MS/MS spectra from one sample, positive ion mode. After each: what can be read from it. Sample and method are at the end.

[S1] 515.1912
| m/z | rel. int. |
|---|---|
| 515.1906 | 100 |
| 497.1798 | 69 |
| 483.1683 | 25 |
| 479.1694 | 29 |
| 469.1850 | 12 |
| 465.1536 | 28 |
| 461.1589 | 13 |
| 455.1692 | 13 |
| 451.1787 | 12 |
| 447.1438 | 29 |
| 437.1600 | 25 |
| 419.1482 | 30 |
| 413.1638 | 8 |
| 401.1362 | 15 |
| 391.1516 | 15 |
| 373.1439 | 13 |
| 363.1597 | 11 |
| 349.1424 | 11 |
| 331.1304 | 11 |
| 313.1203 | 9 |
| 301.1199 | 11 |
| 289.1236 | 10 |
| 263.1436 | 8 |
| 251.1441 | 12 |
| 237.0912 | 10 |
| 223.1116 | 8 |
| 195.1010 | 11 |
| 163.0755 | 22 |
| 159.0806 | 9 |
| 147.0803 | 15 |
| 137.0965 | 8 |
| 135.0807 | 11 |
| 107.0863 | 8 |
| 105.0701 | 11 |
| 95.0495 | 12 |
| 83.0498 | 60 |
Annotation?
Composition C27H31O10+; not identified further. Elutes at 2.6 min.
Peak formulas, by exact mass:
  83.0498 = C5H7O+
  95.0495 = C6H7O+
  105.0701 = C8H9+
  107.0863 = C8H11+
  135.0807 = C9H11O+
  137.0965 = C9H13O+
  147.0803 = C10H11O+
  159.0806 = C11H11O+
  163.0755 = C10H11O2+
  223.1116 = C16H15O+
  237.0912 = C16H13O2+
  251.1441 = C18H19O+
  263.1436 = C19H19O+
  289.1236 = C20H17O2+
  363.1597 = C23H23O4+
  373.1439 = C24H21O4+
  437.1600 = C25H25O7+ (C2H6O3 lost)
  447.1438 = C26H23O7+ (CH8O3 lost)
  451.1787 = C26H27O7+ (CH2O2 + H2O lost)
  461.1589 = C27H25O7+ (3 H2O lost)
  483.1683 = C26H27O9+ (CH4O lost)
  515.1906 = precursor

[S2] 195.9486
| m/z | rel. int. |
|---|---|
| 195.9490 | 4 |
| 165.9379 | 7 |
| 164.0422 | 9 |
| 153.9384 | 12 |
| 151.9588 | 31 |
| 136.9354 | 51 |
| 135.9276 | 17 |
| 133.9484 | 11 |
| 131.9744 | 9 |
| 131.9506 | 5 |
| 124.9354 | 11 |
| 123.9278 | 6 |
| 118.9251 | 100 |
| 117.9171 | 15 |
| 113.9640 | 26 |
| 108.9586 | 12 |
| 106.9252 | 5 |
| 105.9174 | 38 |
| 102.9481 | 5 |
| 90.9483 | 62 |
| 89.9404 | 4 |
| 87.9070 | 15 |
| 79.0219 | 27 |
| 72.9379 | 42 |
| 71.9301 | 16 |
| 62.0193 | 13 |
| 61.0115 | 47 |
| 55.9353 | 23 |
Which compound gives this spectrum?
Reads as inorganic or metal-containing ion. Elutes at 2.6 min.

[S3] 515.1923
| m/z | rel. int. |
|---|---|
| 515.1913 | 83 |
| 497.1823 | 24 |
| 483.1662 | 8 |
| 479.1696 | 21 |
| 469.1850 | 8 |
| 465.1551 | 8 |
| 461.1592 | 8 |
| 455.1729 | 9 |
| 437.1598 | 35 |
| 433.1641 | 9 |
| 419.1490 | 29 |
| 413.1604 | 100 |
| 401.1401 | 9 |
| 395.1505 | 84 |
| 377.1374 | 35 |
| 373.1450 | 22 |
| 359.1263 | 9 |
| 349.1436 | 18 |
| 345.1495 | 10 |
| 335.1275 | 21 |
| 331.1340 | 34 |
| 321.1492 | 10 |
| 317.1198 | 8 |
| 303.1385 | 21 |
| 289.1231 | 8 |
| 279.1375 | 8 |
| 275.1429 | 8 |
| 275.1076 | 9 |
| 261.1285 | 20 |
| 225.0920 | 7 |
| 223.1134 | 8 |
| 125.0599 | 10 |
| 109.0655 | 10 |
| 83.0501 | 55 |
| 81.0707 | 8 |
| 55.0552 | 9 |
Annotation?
Best ion formula, uncertain: C27H31O10+. Elutes at 2.7 min.
Peak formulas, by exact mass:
  55.0552 = C4H7+
  81.0707 = C6H9+
  83.0501 = C5H7O+
  109.0655 = C7H9O+
  125.0599 = C7H9O2+
  223.1134 = C16H15O+
  225.0920 = C15H13O2+
  261.1285 = C19H17O+
  275.1076 = C19H15O2+
  275.1429 = C20H19O+
  289.1231 = C20H17O2+
  303.1385 = C21H19O2+
  321.1492 = C21H21O3+
  331.1340 = C22H19O3+
  335.1275 = C21H19O4+
  345.1495 = C23H21O3+
  349.1436 = C22H21O4+
  373.1450 = C24H21O4+
  395.1505 = C23H23O6+
  401.1401 = C25H21O5+
  413.1604 = C23H25O7+
  419.1490 = C25H23O6+ (C2H8O4 lost)
  433.1641 = C26H25O6+ (CH6O4 lost)
  437.1598 = C25H25O7+ (C2H6O3 lost)
  455.1729 = C25H27O8+ (C2H4O2 lost)
  461.1592 = C27H25O7+ (3 H2O lost)
  465.1551 = C26H25O8+ (CH6O2 lost)
  479.1696 = C27H27O8+ (2 H2O lost)
  483.1662 = C26H27O9+ (CH4O lost)
  497.1823 = C27H29O9+ (H2O lost)
  515.1913 = precursor

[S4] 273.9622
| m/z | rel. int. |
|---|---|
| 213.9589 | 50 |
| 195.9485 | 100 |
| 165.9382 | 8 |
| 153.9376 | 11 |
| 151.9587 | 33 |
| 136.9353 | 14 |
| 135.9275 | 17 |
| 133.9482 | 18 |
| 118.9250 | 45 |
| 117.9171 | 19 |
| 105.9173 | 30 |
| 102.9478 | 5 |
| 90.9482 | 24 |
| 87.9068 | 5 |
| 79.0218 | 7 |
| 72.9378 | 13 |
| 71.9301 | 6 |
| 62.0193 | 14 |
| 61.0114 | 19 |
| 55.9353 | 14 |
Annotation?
Reads as inorganic or metal-containing ion. Elutes at 2.6 min.

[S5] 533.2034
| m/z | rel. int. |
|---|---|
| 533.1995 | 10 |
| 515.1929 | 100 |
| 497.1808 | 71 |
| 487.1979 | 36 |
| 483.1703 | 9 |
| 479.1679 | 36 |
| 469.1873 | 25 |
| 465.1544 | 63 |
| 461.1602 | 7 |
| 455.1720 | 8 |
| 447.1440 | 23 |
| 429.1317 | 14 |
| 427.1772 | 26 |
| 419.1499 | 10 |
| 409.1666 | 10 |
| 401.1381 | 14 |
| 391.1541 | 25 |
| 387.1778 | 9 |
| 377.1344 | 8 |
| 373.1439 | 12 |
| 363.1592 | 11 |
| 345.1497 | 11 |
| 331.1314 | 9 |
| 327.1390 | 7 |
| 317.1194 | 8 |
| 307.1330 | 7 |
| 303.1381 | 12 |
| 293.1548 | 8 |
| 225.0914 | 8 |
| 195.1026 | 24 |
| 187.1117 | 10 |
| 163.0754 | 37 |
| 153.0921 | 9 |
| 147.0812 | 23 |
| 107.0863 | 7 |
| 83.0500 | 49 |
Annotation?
Best ion formula, uncertain: C27H33O11+. Elutes at 2.6 min.
Peak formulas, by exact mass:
  83.0500 = C5H7O+
  107.0863 = C8H11+
  147.0812 = C10H11O+
  153.0921 = C9H13O2+
  163.0754 = C10H11O2+
  187.1117 = C13H15O+
  195.1026 = C11H15O3+
  225.0914 = C15H13O2+
  293.1548 = C20H21O2+
  303.1381 = C21H19O2+
  307.1330 = C20H19O3+
  363.1592 = C23H23O4+
  373.1439 = C24H21O4+
  391.1541 = C24H23O5+
  401.1381 = C25H21O5+
  409.1666 = C24H25O6+
  419.1499 = C25H23O6+
  427.1772 = C24H27O7+
  447.1440 = C26H23O7+ (CH10O4 lost)
  455.1720 = C25H27O8+ (C2H6O3 lost)
  461.1602 = C27H25O7+ (H8O4 lost)
  465.1544 = C26H25O8+ (CH8O3 lost)
  469.1873 = C26H29O8+ (CH2O2 + H2O lost)
  487.1979 = C26H31O9+ (CH2O2 lost)
  497.1808 = C27H29O9+ (2 H2O lost)
  515.1929 = C27H31O10+ (H2O lost)
  533.1995 = precursor
Possible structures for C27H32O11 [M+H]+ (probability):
  1-O-Deacetyl-2alpha-hydroxykhayanolide E, COC(=O)C(O)C1C2(C)CC3(O)C4C(O)(OC56CC(=O)OC(c7ccoc7)C5(C)CCC(C13C)C46O)C2=O: 22%
  none of these: 78%

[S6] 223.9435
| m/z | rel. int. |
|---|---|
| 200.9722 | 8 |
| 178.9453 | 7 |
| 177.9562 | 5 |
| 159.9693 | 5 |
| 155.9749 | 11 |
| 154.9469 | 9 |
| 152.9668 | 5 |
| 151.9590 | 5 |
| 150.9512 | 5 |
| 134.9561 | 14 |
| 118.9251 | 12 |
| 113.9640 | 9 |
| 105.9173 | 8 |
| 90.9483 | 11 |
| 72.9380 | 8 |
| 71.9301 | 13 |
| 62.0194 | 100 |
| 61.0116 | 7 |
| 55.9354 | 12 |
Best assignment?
Reads as inorganic or metal-containing ion. Elutes at 2.6 min.

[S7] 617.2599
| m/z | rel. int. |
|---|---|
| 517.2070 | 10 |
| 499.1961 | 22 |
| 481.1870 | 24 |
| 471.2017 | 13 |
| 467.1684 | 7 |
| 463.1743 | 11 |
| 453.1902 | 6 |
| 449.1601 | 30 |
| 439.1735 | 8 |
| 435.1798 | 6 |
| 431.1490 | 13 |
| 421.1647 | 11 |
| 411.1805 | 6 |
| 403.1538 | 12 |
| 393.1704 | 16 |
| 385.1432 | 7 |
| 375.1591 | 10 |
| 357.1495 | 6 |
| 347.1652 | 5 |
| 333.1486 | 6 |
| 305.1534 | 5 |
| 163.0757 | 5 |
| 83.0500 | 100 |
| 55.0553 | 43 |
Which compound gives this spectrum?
Ion C32H41O12+, likely [M+H]+ of C32H40O12; structure open. Elutes at 2.6 min.
Peak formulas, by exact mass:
  55.0553 = C4H7+
  83.0500 = C5H7O+
  163.0757 = C10H11O2+
  305.1534 = C21H21O2+
  333.1486 = C22H21O3+
  347.1652 = C23H23O3+
  375.1591 = C24H23O4+
  393.1704 = C24H25O5+
  411.1805 = C24H27O6+
  421.1647 = C25H25O6+
  435.1798 = C26H27O6+
  471.2017 = C26H31O8+
  481.1870 = C27H29O8+
  499.1961 = C27H31O9+
  517.2070 = C27H33O10+

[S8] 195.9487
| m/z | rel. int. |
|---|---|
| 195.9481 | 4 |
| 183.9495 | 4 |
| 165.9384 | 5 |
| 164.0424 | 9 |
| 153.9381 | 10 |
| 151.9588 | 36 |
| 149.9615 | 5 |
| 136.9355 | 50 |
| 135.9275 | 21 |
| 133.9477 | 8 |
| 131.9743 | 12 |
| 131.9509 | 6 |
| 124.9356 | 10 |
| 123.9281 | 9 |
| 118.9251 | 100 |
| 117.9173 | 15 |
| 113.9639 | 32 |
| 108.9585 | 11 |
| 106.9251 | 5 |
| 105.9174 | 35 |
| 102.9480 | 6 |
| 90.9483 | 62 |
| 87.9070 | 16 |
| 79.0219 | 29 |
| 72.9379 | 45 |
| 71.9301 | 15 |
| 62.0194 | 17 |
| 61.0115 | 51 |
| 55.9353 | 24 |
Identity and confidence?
Reads as inorganic or metal-containing ion. Elutes at 2.7 min.

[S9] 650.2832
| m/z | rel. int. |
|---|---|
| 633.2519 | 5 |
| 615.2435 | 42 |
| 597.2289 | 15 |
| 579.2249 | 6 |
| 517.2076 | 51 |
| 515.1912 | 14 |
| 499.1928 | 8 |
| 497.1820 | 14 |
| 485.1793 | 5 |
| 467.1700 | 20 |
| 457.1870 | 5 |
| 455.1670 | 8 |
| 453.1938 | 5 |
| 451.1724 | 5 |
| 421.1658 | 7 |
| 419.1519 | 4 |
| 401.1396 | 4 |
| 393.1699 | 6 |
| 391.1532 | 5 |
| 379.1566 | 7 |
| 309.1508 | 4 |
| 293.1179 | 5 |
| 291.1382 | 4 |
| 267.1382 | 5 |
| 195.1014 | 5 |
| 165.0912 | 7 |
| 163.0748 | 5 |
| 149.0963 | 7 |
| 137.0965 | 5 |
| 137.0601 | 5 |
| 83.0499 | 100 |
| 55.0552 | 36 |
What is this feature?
Fragments with one fitting formula: 137.0965 C9H13O+, 83.0499 C5H7O+. No confident formula. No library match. Elutes at 2.6 min.

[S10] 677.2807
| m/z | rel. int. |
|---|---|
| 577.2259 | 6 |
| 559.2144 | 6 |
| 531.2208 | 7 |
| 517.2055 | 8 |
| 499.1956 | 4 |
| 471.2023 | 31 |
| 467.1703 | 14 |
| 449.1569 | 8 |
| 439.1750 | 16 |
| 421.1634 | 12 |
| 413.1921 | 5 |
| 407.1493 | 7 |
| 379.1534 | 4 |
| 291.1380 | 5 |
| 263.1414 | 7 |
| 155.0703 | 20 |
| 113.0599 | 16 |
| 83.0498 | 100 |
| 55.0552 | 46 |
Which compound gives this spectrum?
Tentatively 11-epi azadirachtin D, CC=C(C)C(=O)OC1CC(OC(C)=O)C2(C)COC3C2C12COC(O)(C(=O)OC)C2C(C)(C12OC1(C)C1CC2OC2OC=CC21O)C3O or a related isomer (C34H44O14, [M+H]+). Elutes at 2.6 min.
Peak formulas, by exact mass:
  55.0552 = C4H7+
  83.0498 = C5H7O+
  113.0599 = C6H9O2+
  155.0703 = C8H11O3+
  291.1380 = C20H19O2+
  407.1493 = C24H23O6+
  439.1750 = C25H27O7+
  467.1703 = C26H27O8+
  471.2023 = C26H31O8+
  499.1956 = C27H31O9+
Possible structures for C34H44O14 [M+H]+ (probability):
  11-epi azadirachtin D, CC=C(C)C(=O)OC1CC(OC(C)=O)C2(C)COC3C2C12COC(O)(C(=O)OC)C2C(C)(C12OC1(C)C1CC2OC2OC=CC21O)C3O: 15%
  none of these: 85%

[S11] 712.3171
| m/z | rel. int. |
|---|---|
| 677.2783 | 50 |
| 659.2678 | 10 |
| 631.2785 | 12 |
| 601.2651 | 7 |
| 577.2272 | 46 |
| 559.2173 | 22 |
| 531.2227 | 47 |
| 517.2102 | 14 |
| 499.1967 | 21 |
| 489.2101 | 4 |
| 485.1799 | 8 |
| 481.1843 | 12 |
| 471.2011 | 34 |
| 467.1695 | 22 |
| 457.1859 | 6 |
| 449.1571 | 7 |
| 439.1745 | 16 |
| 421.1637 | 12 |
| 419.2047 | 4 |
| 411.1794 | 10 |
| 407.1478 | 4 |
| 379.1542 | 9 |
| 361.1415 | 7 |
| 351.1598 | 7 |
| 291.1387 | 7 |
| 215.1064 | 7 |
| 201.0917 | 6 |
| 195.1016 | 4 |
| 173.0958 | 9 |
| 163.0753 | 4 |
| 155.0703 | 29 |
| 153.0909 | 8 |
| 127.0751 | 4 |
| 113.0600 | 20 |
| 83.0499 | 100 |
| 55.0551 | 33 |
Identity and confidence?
Ion C34H50NO15+, likely [M+NH4]+ of C34H46O15; structure open. Elutes at 2.6 min.
Peak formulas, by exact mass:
  55.0551 = C4H7+
  83.0499 = C5H7O+
  113.0600 = C6H9O2+
  127.0751 = C7H11O2+
  153.0909 = C9H13O2+
  155.0703 = C8H11O3+
  163.0753 = C10H11O2+
  173.0958 = C12H13O+
  195.1016 = C11H15O3+
  201.0917 = C13H13O2+
  215.1064 = C14H15O2+
  291.1387 = C20H19O2+
  351.1598 = C22H23O4+
  379.1542 = C23H23O5+
  457.1859 = C25H29O8+
  471.2011 = C26H31O8+
  517.2102 = C27H33O10+
  531.2227 = C28H35O10+
  577.2272 = C29H37O12+
  601.2651 = C32H41O11+
  631.2785 = C33H43O12+ (CH7NO3 lost)

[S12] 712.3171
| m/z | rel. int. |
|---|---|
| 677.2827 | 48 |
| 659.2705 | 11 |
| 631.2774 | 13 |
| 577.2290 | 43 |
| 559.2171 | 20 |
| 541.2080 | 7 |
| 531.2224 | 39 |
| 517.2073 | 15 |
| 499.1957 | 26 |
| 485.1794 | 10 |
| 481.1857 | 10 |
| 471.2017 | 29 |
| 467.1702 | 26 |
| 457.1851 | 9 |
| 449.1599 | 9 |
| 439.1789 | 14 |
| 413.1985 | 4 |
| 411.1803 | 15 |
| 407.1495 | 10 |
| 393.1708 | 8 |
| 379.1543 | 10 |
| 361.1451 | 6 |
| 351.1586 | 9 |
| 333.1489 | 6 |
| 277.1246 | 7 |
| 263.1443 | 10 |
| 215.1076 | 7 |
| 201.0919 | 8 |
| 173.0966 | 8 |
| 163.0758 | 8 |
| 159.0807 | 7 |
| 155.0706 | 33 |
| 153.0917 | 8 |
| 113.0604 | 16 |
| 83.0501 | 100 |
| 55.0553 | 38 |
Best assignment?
Ion C34H50NO15+, likely [M+NH4]+ of C34H46O15; structure open. Elutes at 2.6 min.
Peak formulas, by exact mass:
  55.0553 = C4H7+
  83.0501 = C5H7O+
  113.0604 = C6H9O2+
  153.0917 = C9H13O2+
  155.0706 = C8H11O3+
  159.0807 = C11H11O+
  163.0758 = C10H11O2+
  173.0966 = C12H13O+
  201.0919 = C13H13O2+
  215.1076 = C14H15O2+
  263.1443 = C19H19O+
  333.1489 = C22H21O3+
  351.1586 = C22H23O4+
  361.1451 = C23H21O4+
  379.1543 = C23H23O5+
  411.1803 = C24H27O6+
  413.1985 = C24H29O6+
  471.2017 = C26H31O8+
  517.2073 = C27H33O10+
  531.2224 = C28H35O10+
  577.2290 = C29H37O12+
  631.2774 = C33H43O12+ (CH7NO3 lost)
  659.2705 = C34H43O13+ (2 H2O + NH3 lost)
  677.2827 = C34H45O14+ (H2O + NH3 lost)

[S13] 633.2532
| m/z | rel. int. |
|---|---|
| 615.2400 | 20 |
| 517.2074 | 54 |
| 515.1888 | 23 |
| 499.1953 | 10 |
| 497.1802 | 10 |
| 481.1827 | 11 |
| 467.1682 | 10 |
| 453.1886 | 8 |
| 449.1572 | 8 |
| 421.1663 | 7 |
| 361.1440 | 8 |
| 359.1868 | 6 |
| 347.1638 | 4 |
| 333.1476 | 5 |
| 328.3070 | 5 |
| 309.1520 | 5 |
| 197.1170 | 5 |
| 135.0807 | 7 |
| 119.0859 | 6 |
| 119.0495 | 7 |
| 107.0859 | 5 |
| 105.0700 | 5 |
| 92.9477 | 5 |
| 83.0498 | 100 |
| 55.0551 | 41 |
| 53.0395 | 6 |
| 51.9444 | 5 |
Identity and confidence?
Ion C32H41O13+, likely [M+H]+ of C32H40O13; structure open. A better scan would help confirm this. Elutes at 2.6 min.
Peak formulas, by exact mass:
  53.0395 = C4H5+
  55.0551 = C4H7+
  83.0498 = C5H7O+
  105.0700 = C8H9+
  107.0859 = C8H11+
  119.0495 = C8H7O+
  119.0859 = C9H11+
  135.0807 = C9H11O+
  197.1170 = C11H17O3+
  347.1638 = C23H23O3+
  359.1868 = C21H27O5+
  361.1440 = C23H21O4+
  421.1663 = C25H25O6+
  497.1802 = C27H29O9+
  517.2074 = C27H33O10+

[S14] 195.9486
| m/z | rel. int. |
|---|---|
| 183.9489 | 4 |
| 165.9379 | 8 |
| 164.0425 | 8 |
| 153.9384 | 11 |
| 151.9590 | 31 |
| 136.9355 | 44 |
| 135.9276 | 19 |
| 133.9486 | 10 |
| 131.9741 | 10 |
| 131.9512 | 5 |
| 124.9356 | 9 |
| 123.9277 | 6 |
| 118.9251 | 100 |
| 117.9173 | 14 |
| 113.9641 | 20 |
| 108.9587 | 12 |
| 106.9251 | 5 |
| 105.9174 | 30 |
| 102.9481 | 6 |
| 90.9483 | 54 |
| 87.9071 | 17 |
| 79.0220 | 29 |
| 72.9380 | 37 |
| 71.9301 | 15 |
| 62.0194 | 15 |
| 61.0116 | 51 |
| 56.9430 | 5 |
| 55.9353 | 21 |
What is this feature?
Reads as inorganic or metal-containing ion. Elutes at 2.6 min.

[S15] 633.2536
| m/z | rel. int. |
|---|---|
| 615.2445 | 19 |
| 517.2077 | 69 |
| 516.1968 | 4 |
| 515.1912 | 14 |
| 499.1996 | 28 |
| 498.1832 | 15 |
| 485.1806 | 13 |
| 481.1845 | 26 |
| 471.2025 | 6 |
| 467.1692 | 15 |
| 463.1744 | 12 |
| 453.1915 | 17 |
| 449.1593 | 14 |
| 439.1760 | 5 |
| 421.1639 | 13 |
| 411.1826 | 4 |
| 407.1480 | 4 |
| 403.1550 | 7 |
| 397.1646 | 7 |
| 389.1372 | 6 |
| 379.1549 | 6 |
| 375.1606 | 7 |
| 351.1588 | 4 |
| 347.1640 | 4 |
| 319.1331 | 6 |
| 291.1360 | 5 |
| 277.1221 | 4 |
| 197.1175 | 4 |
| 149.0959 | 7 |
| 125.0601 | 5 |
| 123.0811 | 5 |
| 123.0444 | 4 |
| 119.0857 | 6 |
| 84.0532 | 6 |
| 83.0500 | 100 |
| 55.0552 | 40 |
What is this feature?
Ion C32H41O13+, likely [M+H]+ of C32H40O13; structure open. A better scan would help confirm this. Elutes at 2.7 min.
Peak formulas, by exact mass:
  55.0552 = C4H7+
  83.0500 = C5H7O+
  119.0857 = C9H11+
  123.0444 = C7H7O2+
  123.0811 = C8H11O+
  125.0601 = C7H9O2+
  149.0959 = C10H13O+
  197.1175 = C11H17O3+
  277.1221 = C19H17O2+
  319.1331 = C21H19O3+
  347.1640 = C23H23O3+
  351.1588 = C22H23O4+
  375.1606 = C24H23O4+
  379.1549 = C23H23O5+
  397.1646 = C23H25O6+
  411.1826 = C24H27O6+
  439.1760 = C25H27O7+
  453.1915 = C26H29O7+
  471.2025 = C26H31O8+
  485.1806 = C26H29O9+
  499.1996 = C27H31O9+
  515.1912 = C27H31O10+
  517.2077 = C27H33O10+
  615.2445 = C32H39O12+ (H2O lost)

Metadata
Source: Astrotrichilia valiandra
Mass spectrometer: Q Exactive
Preparation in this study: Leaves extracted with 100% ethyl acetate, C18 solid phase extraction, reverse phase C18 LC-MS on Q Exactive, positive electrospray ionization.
Run details: material: leaves; extract: ethyl acetate (100%); method: Q Exactive, reverse phase C18, ESI positive
Project: sdiv ecometabolomics toydataset
Repository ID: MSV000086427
